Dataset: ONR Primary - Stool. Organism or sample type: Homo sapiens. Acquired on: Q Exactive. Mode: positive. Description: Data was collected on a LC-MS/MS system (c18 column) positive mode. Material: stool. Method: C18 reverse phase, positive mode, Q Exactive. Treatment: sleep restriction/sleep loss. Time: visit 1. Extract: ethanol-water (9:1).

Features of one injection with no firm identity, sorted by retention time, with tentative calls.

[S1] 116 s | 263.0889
263.0887 / 999 [C12H16NaO5+ (precursor)] | 103.0390 / 259 [C4H7O3+] | 192.0778 / 39 [C11H12O3+•] | 255.2377 / 38 | 128.8720 / 30 | 198.0257 / 30
-> Ion formula probably C12H16NaO5+.

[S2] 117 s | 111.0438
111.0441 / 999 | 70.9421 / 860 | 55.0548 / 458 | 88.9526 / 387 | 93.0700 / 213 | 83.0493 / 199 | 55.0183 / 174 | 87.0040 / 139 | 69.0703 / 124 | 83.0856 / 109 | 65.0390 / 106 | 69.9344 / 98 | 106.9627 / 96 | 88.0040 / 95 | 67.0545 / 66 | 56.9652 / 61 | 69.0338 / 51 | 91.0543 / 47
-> Ion formula probably C6H7O2+. Possibly formed in the source.

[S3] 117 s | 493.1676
205.0471 / 999 [C9H10NaO4+] | 493.1675 / 710 [C22H30NaO11+ (precursor)] | 266.0745 / 121 | 206.0507 / 37 | 193.8859 / 21
-> Ion formula probably C22H30NaO11+. This scan alone may not settle the call.
Structure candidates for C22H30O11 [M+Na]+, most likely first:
COc1cc(C(O)C(CO)Oc2c(OC)cc(C(O)C(O)CO)cc2OC)cc(OC)c1O (in silico) 10%
not listed 90%

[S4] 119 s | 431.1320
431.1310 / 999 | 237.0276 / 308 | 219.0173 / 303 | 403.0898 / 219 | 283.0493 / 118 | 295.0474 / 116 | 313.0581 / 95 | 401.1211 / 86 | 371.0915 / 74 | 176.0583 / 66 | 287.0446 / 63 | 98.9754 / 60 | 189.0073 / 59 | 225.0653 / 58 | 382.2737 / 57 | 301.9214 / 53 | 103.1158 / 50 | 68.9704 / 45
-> Ion formula probably C20H24NaO9+. This ion alone may not settle the call.

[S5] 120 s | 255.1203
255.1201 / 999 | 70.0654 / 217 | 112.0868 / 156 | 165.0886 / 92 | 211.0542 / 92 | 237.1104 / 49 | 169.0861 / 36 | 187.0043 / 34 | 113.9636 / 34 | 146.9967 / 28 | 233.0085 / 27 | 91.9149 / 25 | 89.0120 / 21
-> Precursor loses H2O to 237.1104. Fragments with one fitting formula: 112.0868 C5H10N3+, 70.0654 C4H8N+. Commonly read as 70.0654 (proline immonium), though other structures fit.

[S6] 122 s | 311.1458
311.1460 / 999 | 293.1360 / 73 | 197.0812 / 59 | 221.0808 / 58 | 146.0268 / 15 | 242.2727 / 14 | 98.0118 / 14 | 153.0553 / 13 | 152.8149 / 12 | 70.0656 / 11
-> Precursor loses H2O to 293.1360. Fragments with one fitting formula: 70.0656 C4H8N+. Commonly read as 70.0656 (proline immonium), though other structures fit.

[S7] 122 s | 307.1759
70.0654 / 999 [C4H8N+] | 112.0868 / 521 [C5H10N3+] | 307.1757 / 266 [C15H23N4O3+ (precursor)]
-> Ion formula probably C15H23N4O3+.

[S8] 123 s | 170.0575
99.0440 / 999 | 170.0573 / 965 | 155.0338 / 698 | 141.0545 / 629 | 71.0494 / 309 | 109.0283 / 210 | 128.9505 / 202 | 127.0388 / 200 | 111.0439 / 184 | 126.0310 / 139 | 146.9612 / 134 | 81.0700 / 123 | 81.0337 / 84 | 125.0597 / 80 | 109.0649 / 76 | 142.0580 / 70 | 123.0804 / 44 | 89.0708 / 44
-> Fragments with one fitting formula: 155.0338 C7H7O4+, 141.0545 C7H9O3+, 127.0388 C6H7O3+, 125.0597 C7H9O2+, 111.0439 C6H7O2+, 109.0649 C7H9O+, 109.0283 C6H5O2+, 99.0440 C5H7O2+, 81.0337 C5H5O+, 71.0494 C4H7O+.

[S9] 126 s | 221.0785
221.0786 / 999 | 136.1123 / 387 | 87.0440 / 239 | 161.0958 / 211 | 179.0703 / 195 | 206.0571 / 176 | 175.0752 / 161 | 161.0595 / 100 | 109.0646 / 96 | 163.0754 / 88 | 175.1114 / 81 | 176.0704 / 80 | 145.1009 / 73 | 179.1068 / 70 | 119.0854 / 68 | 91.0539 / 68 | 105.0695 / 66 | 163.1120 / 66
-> Fragments with one fitting formula: 119.0854 C9H11+, 109.0646 C7H9O+, 105.0695 C8H9+, 91.0539 C7H7+, 87.0440 C4H7O2+. Commonly read as 91.0539 (benzyl or tropylium), though other structures fit.

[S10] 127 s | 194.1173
194.1169 / 999 [C11H16NO2+ (precursor)] | 107.0491 / 682 [C7H7O+ (loss of C4H9NO)] | 135.0439 / 581 [C8H7O2+ (loss of C3H9N)] | 163.0753 / 498 [C10H11O2+ (loss of CH5N)] | 167.0702 / 366 | 135.0803 / 300 [C9H11O+ (loss of C2H5NO)] | 58.0656 / 169 [C3H8N+] | 105.0696 / 84 [C8H9+ (loss of C3H7NO2)] | 79.0541 / 67 [C6H7+] | 180.0774 / 67 | 107.0853 / 62 [C8H11+ (loss of C3H5NO2)] | 138.0653 / 59 | 149.0961 / 50 [C10H13O+ (loss of CH3NO)] | 125.0598 / 33 [C7H9O2+ (loss of C4H7N)] | 150.1271 / 32 [C10H16N+ (loss of CO2)] | 133.1008 / 31 [C10H13+ (loss of CH3NO2)] | 163.0385 / 30 | 149.0591 / 29 [C9H9O2+ (loss of C2H7N)]
-> C11H16NO2+; most likely C11H15NO2 as [M+H]+. No structure assigned.
Structure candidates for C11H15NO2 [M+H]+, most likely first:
3,4-Methylenedioxy-N-methylamphetamine (MDMA), CNC(C)Cc1ccc2c(c1)OCO2 21%
1-(3H-1,2-benzodioxol-6-yl)-N-methylpropan-2-amine, CNC(C)Cc1ccc2c(c1)OOC2 6%
not listed 73%

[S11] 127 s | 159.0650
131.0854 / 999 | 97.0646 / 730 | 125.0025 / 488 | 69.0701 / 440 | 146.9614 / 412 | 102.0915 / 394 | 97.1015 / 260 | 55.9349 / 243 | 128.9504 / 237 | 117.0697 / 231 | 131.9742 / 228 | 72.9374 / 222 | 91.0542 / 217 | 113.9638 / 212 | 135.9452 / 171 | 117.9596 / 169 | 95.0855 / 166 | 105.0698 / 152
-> Ion formula probably C7H11O4+.

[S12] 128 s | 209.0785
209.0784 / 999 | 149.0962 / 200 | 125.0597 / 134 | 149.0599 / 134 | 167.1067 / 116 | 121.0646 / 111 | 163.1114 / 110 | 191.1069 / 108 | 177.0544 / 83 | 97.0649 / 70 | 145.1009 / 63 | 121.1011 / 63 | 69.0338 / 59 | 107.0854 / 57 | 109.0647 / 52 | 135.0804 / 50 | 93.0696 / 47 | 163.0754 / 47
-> Fragments with one fitting formula: 125.0597 C7H9O2+, 109.0647 C7H9O+, 107.0854 C8H11+, 97.0649 C6H9O+, 93.0696 C7H9+, 69.0338 C4H5O+.

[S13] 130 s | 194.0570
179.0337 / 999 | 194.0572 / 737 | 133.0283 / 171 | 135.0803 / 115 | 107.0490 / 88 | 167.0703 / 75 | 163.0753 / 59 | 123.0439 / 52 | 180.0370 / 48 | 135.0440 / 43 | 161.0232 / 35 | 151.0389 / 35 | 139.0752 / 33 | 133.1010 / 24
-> Likely calcium adduct ion: CaC4H14N2O4+.

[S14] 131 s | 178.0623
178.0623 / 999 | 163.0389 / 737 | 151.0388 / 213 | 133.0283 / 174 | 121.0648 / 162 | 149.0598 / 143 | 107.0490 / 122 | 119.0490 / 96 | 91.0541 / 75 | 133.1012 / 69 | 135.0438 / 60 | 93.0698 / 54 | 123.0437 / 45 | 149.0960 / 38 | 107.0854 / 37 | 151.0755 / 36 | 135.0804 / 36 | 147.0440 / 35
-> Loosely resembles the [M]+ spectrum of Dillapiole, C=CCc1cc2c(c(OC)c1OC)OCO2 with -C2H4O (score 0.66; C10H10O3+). Fragments with one fitting formula: 123.0437 C7H7O2+, 121.0648 C8H9O+, 107.0490 C7H7O+.

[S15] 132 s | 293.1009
293.1008 / 999 [C15H17O6+ (precursor)] | 221.0807 / 862 [C12H13O4+ (loss of C3H4O2)] | 233.0803 / 494 [C13H13O4+ (loss of C2H4O2)] | 275.0899 / 459 | 206.0568 / 400 [C11H10O4+•] | 247.0969 / 387 [C14H15O4+ (loss of CH2O2)] | 235.0970 / 254 [C13H15O4+ (loss of C2H2O2)] | 249.0756 / 240 [C13H13O5+ (loss of C2H4O)] | 251.0913 / 239 [C13H15O5+ (loss of C2H2O)] | 262.0831 / 227 [C14H14O5+•] | 208.0733 / 224 [C11H12O4+•] | 204.0785 / 218 [C12H12O3+•] | 123.0440 / 211 [C7H7O2+] | 244.0723 / 208 [C14H12O4+•] | 205.0864 / 204 [C12H13O3+ (loss of C3H4O3)] | 197.0810 / 202 [C10H13O4+ (loss of C5H4O2)] | 191.0701 / 183 [C11H11O3+] | 85.0286 / 183 [C4H5O2+]
-> Ion formula probably C15H17O6+. This ion alone may not settle the call.

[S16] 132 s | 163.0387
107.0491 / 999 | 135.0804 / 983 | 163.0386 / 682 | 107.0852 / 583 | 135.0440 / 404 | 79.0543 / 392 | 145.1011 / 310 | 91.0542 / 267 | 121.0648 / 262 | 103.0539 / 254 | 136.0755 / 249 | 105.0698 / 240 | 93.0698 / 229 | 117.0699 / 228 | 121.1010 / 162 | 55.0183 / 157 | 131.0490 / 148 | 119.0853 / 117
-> Ion formula C9H7O3+; adduct and structure open.

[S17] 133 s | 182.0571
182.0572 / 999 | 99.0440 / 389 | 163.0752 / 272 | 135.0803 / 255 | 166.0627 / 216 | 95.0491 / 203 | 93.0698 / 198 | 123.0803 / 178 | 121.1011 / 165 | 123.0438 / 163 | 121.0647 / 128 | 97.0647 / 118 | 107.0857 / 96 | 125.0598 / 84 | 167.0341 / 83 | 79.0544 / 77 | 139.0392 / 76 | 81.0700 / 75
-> Fragments with one fitting formula: 139.0392 C7H7O3+, 125.0598 C7H9O2+, 123.0438 C7H7O2+, 121.0647 C8H9O+, 99.0440 C5H7O2+, 79.0544 C6H7+.

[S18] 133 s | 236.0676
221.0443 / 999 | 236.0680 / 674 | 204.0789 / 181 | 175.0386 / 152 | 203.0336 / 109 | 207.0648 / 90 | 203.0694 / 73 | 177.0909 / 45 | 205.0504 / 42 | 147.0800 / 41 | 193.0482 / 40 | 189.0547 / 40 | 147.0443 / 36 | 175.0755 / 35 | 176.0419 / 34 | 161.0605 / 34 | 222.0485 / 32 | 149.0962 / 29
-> Candidate ion formulas, none certain: C8H15NO5P+ (67% of fragment height).

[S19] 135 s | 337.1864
70.0654 / 999 [C4H8N+] | 112.0869 / 536 [C5H10N3+] | 337.1908 / 227 [C16H25N4O4+ (precursor)] | 84.0809 / 22
-> C16H25N4O4+; most likely C16H24N4O4 as [M+H]+. No structure assigned. This scan alone may not settle the call.

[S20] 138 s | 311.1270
211.0753 / 999 [C14H11O2+] | 253.0854 / 173 [C16H13O3+ (loss of C3H6O)] | 225.0908 / 90 [C15H13O2+ (loss of C4H6O2)] | 212.0790 / 69 | 183.0803 / 50 [C13H11O+] | 251.1071 / 48 [C17H15O2+ (loss of C2H4O2)] | 275.1065 / 48 [C19H15O2+ (loss of 2 H2O)] | 255.0312 / 34 | 269.1173 / 32 | 199.0751 / 20
-> C19H19O4+; most likely C19H18O4 as [M+H]+. No structure assigned.
Structure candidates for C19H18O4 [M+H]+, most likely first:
O=C1CCc2ccc(O)c(c2)-c2cc(ccc2O)CCC(=O)C1 (in silico) 11%
O=C1C=CC(O)Cc2ccc(O)c(c2)-c2cc(ccc2O)CC1 6%
not listed 83%

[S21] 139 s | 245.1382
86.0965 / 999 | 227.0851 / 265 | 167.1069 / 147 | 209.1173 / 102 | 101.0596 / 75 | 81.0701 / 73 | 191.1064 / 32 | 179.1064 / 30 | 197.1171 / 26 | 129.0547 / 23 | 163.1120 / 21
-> Precursor loses 2 H2O to 209.1173. Fragments with one fitting formula: 167.1069 C10H15O2+, 101.0596 C5H9O2+, 86.0965 C5H12N+, 81.0701 C6H9+. Commonly read as 86.0965 (leucine or isoleucine immonium), though other structures fit.

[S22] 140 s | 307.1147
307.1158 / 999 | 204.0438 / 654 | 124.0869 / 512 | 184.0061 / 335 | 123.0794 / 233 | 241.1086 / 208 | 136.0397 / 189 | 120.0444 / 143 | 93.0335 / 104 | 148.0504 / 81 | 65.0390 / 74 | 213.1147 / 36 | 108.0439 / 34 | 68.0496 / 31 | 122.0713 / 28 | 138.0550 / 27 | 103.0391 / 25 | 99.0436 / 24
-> Fragments with one fitting formula: 124.0869 C6H10N3+, 93.0335 C6H5O+, 65.0390 C5H5+.

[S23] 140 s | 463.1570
205.0470 / 999 [C9H10NaO4+] | 463.1573 / 830 [C21H28NaO10+ (precursor)] | 266.0770 / 213 [C11H15NaO6+•] | 333.8795 / 55 | 295.1248 / 47
-> Ion formula probably C21H28NaO10+.

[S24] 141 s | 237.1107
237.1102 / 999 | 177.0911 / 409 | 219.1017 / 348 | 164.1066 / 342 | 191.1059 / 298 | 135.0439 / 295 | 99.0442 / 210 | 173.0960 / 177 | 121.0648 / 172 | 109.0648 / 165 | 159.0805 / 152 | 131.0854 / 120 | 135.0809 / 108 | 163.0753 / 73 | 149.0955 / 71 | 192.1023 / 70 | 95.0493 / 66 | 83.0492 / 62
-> Precursor loses CH2O2 to 191.1059, CH2O2 + H2O to 173.0960. Fragments with one fitting formula: 164.1066 C10H14NO+, 135.0809 C9H11O+, 131.0854 C10H11+, 121.0648 C8H9O+, 109.0648 C7H9O+, 99.0442 C5H7O2+, 95.0493 C6H7O+, 83.0492 C5H7O+.

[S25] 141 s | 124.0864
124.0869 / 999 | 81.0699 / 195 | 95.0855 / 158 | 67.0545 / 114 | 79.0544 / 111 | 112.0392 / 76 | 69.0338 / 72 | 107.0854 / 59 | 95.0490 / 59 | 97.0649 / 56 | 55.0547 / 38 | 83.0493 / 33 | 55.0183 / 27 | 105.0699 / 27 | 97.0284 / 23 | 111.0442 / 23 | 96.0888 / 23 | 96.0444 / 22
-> C6H10N3+; most likely C6H9N3 as [M+H]+. No structure assigned.
